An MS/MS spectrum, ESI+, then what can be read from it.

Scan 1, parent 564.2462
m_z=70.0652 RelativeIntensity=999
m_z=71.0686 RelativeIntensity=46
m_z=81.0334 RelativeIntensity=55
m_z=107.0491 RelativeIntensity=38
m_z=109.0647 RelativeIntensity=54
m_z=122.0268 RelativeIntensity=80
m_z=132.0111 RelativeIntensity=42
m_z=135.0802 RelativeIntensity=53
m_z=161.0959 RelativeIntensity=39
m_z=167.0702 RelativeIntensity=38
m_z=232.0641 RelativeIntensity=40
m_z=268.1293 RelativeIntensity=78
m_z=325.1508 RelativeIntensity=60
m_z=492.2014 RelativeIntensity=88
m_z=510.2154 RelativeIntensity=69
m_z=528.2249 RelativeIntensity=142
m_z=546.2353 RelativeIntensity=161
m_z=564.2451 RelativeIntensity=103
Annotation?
Losses from the precursor: H2O to 546.2353, 2 H2O to 528.2249. Small ions: 135.0802 C9H11O+, 109.0647 C7H9O+, 81.0334 C5H5O+, 70.0652 C4H8N+. Tentative formulas, best first: C25H42NO11S+ (89% of fragment height). It comes off at 8.1 min.

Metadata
Organism: Homo sapiens
Method: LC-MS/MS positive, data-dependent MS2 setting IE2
Material: meconium
Title: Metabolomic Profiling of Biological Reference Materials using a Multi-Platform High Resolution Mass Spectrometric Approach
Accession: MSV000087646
